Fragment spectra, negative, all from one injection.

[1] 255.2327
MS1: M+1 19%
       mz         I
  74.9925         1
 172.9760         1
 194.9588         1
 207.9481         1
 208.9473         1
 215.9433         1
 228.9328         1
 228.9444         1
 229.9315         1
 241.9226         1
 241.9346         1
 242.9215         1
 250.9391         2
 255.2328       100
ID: Ion formula C16H31O2-; adduct and structure open. Retention 12.4 min. Energy setting: 35.

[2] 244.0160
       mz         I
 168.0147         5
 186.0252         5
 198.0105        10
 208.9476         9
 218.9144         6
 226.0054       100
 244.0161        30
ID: Neutral losses: H2O to 226.0054, CH2O2 to 198.0105. Retention 12.4 min. Energy setting: 35.

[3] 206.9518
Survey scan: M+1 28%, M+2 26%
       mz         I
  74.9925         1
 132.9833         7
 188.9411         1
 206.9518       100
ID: Reads as inorganic or metal-containing ion. A better scan would help confirm this. Confidence 0.78. Retention 12.4 min. Energy setting: 35.

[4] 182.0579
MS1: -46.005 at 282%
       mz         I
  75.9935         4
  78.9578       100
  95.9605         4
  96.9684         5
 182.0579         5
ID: Reads as inorganic or metal-containing ion. Confidence 0.80. Retention 12.5 min. Energy setting: 35.

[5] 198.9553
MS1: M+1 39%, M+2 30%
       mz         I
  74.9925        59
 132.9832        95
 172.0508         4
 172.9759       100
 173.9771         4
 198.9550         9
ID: Reads as inorganic or metal-containing ion. Confidence 0.80. Retention 12.6 min. Energy setting: 35.

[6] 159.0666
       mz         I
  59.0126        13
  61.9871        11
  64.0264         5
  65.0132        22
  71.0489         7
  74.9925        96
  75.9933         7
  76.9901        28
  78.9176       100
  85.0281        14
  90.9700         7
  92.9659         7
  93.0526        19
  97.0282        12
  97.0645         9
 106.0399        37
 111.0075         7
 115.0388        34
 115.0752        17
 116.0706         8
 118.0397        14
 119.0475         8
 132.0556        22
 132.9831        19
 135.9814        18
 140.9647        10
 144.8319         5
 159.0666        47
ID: Ion formula probably C7H11O4-. The call may need more than this one scan. Much of the strong signal is not assigned to this ion. Retention 12.6 min. Energy setting: 35.

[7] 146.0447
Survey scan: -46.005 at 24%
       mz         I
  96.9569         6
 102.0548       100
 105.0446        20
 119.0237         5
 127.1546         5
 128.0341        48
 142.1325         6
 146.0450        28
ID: Neutral losses: H2O to 128.0341, CO2 to 102.0548. Retention 12.6 min. Energy setting: 35.

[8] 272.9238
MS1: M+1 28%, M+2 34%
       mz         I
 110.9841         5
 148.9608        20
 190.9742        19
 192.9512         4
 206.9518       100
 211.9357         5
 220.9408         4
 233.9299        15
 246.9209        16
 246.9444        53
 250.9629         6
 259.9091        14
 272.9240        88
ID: Reads as inorganic or metal-containing ion. Confidence 0.80. Retention 12.6 min. Energy setting: 35.

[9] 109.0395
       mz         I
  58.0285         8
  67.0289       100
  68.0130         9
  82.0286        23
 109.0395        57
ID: Neutral losses: HCN to 82.0286, C2H2O to 67.0289. Retention 12.6 min. Energy setting: 35.

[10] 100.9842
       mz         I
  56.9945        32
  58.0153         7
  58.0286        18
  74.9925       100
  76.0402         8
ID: Neutral losses: CO2 to 56.9945. Retention 12.6 min. Energy setting: 35.

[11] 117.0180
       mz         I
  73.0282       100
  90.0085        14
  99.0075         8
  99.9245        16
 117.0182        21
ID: Neutral losses: HCN to 90.0085, CO2 to 73.0282. Retention 12.7 min. Energy setting: 35.

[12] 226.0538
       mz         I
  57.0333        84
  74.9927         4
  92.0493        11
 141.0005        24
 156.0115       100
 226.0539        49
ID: Ion formula C10H12NO3S-; adduct and structure open. A better scan would help confirm this. Retention 12.8 min. Energy setting: 35.

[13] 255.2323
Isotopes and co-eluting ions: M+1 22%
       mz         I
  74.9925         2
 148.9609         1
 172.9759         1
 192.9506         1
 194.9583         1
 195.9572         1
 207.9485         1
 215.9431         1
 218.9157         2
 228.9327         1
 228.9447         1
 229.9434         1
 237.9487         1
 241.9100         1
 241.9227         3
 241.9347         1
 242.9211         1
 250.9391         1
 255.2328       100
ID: Ion formula C16H31O2-; adduct and structure open. Retention 12.8 min. Energy setting: 35.

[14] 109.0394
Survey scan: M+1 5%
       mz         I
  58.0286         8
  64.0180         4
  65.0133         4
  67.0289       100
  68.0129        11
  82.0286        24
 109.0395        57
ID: Neutral losses: HCN to 82.0286, C2H2O to 67.0289. Retention 12.8 min. Energy setting: 35.

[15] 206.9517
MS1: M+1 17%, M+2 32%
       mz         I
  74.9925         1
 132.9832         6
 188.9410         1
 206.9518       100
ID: Reads as inorganic or metal-containing ion. A better scan would help confirm this. Confidence 0.78. Retention 12.8 min. Energy setting: 35.

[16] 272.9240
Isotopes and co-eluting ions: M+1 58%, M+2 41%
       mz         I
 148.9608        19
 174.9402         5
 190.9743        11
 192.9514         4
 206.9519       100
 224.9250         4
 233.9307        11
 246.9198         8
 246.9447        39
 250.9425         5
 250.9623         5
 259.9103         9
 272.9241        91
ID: Reads as inorganic or metal-containing ion. Confidence 0.80. Retention 12.8 min. Energy setting: 35.

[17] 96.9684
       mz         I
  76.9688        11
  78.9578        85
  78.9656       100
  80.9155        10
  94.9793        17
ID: Reads as inorganic or metal-containing ion. Confidence 0.80. Retention 12.8 min. Energy setting: 35.

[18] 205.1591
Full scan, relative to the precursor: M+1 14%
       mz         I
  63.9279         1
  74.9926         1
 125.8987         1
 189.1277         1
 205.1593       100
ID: Ion formula probably C14H21O-. A better scan would help confirm this. Retention 12.8 min. Energy setting: 35.

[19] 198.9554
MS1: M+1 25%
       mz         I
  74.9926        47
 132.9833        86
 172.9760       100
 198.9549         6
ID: Reads as inorganic or metal-containing ion. Confidence 0.80. Retention 12.8 min. Energy setting: 35.

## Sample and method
Acquired on: Q Exactive
This injection: method: HILIC negative mode DDA; time: 0 hours; material: marine particulate matter on filter; setting: Puget Sound seawater, 8 m depth, summer; latitude and longitude as deposited: 48.15 N, 123.01 W; treatment: unamended control (no labelled homarine)
Study: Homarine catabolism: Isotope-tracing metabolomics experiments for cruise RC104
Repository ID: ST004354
